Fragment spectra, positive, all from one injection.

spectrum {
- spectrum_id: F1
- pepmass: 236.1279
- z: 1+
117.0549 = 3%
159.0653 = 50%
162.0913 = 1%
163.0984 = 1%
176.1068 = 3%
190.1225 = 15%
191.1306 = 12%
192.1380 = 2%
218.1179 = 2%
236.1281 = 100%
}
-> Ion C13H18NO3+, likely [M+H]+ of C13H17NO3; structure open. Observed at 6.0 min.

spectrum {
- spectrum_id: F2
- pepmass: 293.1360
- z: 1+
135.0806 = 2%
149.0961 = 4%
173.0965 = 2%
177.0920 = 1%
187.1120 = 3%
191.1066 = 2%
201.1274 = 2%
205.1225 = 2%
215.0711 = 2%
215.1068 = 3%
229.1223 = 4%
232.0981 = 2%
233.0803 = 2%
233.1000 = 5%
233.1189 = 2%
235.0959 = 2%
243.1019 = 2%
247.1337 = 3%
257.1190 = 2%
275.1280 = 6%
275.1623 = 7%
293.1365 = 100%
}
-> Composition C14H22NaO5+; not identified further. This ion alone may not settle the call. Observed at 6.0 min.

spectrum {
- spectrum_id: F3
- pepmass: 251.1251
93.0701 = 3% "C7H9+"
121.0649 = 2% "C8H9O+"
139.0755 = 2% "C8H11O2+"
145.1012 = 4% "C11H13+"
147.0803 = 2% "C10H11O+"
149.0973 = 3% "C10H13O+"
159.0809 = 3% "C11H11O+ (loss of CH9NaO3)"
163.0750 = 4% "C10H11O2+ (loss of C2H9NaO2)"
163.1121 = 2% "C11H15O+ (loss of CH5NaO3)"
173.0959 = 5% "C12H13O+ (loss of H7NaO3)"
177.0910 = 4% "C11H13O2+ (loss of CH7NaO2)"
187.1113 = 5%
191.0703 = 4%
191.1071 = 10% "C12H15O2+ (loss of H5NaO2)"
205.0866 = 3%
205.1221 = 8%
215.1070 = 2%
219.0650 = 2%
219.1007 = 3%
233.0807 = 5%
233.1170 = 15%
251.1255 = 100% "C12H20NaO4+ precursor"
}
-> Tentative composition C12H20NaO4+. This spectrum alone may not be enough to confirm it. (p = 0.73). Observed at 6.0 min.

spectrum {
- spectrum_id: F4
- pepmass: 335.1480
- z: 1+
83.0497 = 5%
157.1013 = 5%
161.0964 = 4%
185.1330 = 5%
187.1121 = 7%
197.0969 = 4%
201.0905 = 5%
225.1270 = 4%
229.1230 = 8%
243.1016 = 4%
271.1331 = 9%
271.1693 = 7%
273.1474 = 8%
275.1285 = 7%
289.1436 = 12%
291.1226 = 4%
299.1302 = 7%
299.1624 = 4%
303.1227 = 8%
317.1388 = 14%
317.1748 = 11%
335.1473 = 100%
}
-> Mass differences fit H2O to 317.1388, CH4O to 303.1227, CH2O2 to 289.1436, CH2O2 + H2O to 271.1331. Fragments with one fitting formula: 157.1013 C12H13+, 83.0497 C5H7O+. No formula scored well. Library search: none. Observed at 6.0 min.

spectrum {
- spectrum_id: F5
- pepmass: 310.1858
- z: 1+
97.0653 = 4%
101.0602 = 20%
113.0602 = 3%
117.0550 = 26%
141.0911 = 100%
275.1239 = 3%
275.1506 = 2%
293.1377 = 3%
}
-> Candidate ion formulas, none certain: C13H28NO7+ (65% of fragment height). If right, neutral C13H24O7, [M+NH4]+. If C13H28NO7+: assigned ions: 141.0911 C8H13O2+, 117.0550 C5H9O3+, 101.0602 C5H9O2+, 97.0653 C6H9O+. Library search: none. Observed at 6.1 min.

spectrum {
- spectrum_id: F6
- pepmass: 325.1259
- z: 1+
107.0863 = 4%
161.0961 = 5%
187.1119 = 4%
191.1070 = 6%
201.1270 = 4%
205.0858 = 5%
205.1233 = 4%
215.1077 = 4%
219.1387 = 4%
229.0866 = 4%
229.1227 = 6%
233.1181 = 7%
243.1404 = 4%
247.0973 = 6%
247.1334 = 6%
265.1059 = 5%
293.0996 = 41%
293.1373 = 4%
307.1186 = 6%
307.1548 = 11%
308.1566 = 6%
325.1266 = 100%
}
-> Mass differences fit CH4O to 293.0996, C2H4O2 to 265.1059. Fragments with one fitting formula: 161.0961 C11H13O+. Candidate ion formulas, none certain: C14H22NaO7+ (49% of fragment height). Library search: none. Observed at 6.3 min.

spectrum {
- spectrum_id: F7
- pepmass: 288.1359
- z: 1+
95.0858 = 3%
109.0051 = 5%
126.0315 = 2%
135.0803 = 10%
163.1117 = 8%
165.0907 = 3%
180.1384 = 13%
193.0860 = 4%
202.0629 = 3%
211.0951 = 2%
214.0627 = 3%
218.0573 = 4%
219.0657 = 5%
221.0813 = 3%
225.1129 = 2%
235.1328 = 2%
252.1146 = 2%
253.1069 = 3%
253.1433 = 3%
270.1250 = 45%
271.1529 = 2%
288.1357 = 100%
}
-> Mass differences fit H2O to 270.1250. Fragments with one fitting formula: 163.1117 C11H15O+, 135.0803 C9H11O+, 95.0858 C7H11+. No formula scored well. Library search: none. Observed at 6.4 min.

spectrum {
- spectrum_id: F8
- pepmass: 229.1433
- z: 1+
81.0341 = 3%
81.0705 = 6% "C6H9+"
91.0548 = 5% "C7H7+"
93.0703 = 3%
97.0654 = 3%
105.0703 = 9% "C8H9+"
107.0860 = 3%
119.0858 = 6% "C9H11+"
121.1014 = 3%
123.0808 = 3%
123.1168 = 5% "C9H15+"
133.1011 = 5% "C10H13+ (loss of C2H8O4)"
147.1169 = 52% "C11H15+ (loss of CH6O4)"
149.0959 = 5% "C10H13O+ (loss of C2H8O3)"
157.1010 = 3%
165.1275 = 40% "C11H17O+ (loss of CH2O2 + H2O)"
175.1116 = 9% "C12H15O+ (loss of 3 H2O)"
179.1068 = 3%
183.1381 = 3%
193.1224 = 100% "C12H17O2+ (loss of 2 H2O)"
211.1333 = 23% "C12H19O3+ (loss of H2O)"
229.1432 = 23% "C12H21O4+ precursor"
}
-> A weak lead: FA 12:2;O2, C12H20O4, [M+H]+. (p = 0.53). Observed at 6.4 min.

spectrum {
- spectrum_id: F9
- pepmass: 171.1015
83.0862 = 10% "C6H11+ (loss of C3H4O3)"
85.0654 = 100% "C5H9O+ (loss of C4H6O2)"
87.0446 = 2%
88.9531 = 19%
89.0715 = 63%
93.0703 = 2%
95.0859 = 3%
106.9635 = 8%
109.1013 = 2%
111.0810 = 5% "C7H11O+ (loss of C2H4O2)"
124.9741 = 7%
125.0967 = 2%
135.1170 = 3%
147.9896 = 2%
148.0184 = 3%
153.1278 = 2%
171.1016 = 6% "C9H15O3+ precursor"
}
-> Ion C9H15O3+, likely [M+H]+ of C9H14O3; structure open. (p = 0.74). Observed at 6.5 min.

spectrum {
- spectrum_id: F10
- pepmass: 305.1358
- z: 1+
90.9772 = 1%
95.0857 = 1% "C7H11+"
97.0654 = 3% "C6H9O+"
113.0965 = 5% "C7H13O+"
151.0367 = 2% "C6H8NaO3+"
155.1067 = 5% "C9H15O2+"
157.1012 = 1%
171.1170 = 1%
177.0887 = 15% "C9H14NaO2+"
185.0965 = 1%
193.1206 = 1%
201.1273 = 1% "C14H17O+"
217.0856 = 1%
229.0841 = 1% "C12H14NaO3+ (loss of C3H8O2)"
245.1186 = 1%
247.0943 = 12% "C12H16NaO4+ (loss of C3H6O)"
259.1324 = 1%
273.1121 = 1%
287.0915 = 3%
287.1267 = 2% "C15H20NaO4+ (loss of H2O)"
287.1634 = 1%
305.1358 = 100% "C15H22NaO5+ precursor"
}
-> Ion C15H22NaO5+, likely [M+Na]+ of C15H22O5; structure open. (p = 0.85). Observed at 6.5 min.

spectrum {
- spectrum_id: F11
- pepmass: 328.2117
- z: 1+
95.0861 = 4%
97.0652 = 8% "C6H9O+"
113.0964 = 22% "C7H13O+"
155.1067 = 100% "C9H15O2+"
159.1171 = 2%
177.0914 = 2%
187.1120 = 3%
191.1069 = 3%
194.0820 = 4%
205.1218 = 3%
215.1068 = 3%
219.1386 = 3%
233.1174 = 6% "C14H17O3+ (loss of C3H13NO2)"
247.1340 = 7% "C15H19O3+ (loss of C2H11NO2)"
251.1280 = 4%
261.1117 = 4%
265.1437 = 10% "C15H21O4+ (loss of C2H9NO)"
275.1288 = 4%
279.1222 = 4%
293.1383 = 12%
311.1497 = 11%
328.2127 = 3% "C17H30NO5+ precursor"
}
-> Tentative composition C17H30NO5+. (p = 0.53). Observed at 6.5 min.

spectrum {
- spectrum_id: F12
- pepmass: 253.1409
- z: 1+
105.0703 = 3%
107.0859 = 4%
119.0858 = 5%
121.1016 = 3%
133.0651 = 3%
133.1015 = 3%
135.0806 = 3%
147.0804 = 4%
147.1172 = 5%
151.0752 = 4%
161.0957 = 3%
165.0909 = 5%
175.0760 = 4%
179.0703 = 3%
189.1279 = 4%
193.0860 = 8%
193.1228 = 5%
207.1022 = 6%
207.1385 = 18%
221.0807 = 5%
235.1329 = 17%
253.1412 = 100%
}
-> Tentative composition C12H22NaO4+. This spectrum alone may not be enough to confirm it. Observed at 6.6 min.

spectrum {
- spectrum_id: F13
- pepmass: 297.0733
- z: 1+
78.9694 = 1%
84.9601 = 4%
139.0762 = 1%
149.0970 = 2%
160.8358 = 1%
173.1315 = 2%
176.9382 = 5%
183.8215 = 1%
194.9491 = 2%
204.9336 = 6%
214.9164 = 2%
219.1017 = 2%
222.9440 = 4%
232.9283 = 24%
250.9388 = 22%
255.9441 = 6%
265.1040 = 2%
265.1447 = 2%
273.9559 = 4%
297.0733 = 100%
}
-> Reads as inorganic or metal-containing ion. (p = 0.80). Observed at 7.0 min.

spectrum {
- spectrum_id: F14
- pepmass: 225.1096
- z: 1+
95.0857 = 3% "C7H11+"
107.0856 = 3% "C8H11+"
109.0649 = 4% "C7H9O+"
109.1015 = 12% "C8H13+"
119.0857 = 4% "C9H11+"
121.1016 = 5% "C9H13+"
123.0808 = 3% "C8H11O+"
137.0962 = 10% "C9H13O+ (loss of CH5NaO3)"
137.9708 = 3%
147.0809 = 4% "C10H11O+ (loss of H7NaO3)"
147.1172 = 4%
159.9688 = 3%
160.9863 = 4%
161.0965 = 3%
161.1327 = 4%
165.0366 = 4%
165.0911 = 41% "C10H13O2+ (loss of H5NaO2)"
165.1273 = 5%
179.1069 = 12%
179.1426 = 4%
207.1381 = 6%
225.1099 = 100% "C10H18NaO4+ precursor"
}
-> Ion C10H18NaO4+, likely [M+Na]+ of C10H18O4; structure open. (p = 0.71). Observed at 7.0 min.

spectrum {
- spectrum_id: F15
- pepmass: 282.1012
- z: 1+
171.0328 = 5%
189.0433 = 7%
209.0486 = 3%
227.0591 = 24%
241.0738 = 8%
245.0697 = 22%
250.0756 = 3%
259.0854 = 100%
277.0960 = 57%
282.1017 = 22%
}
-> Reads as metal adduct ion. (p = 0.72). Observed at 7.0 min.

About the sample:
Source given for the study: environmental samples
Acquired on: Q Exactive
Preparation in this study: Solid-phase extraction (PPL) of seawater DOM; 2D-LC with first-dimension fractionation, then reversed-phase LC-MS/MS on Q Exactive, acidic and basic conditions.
Method: acidic mobile phase
Material: seawater dissolved organic matter
Setting: surface seawater, pier
Dataset: 2D-DOM I
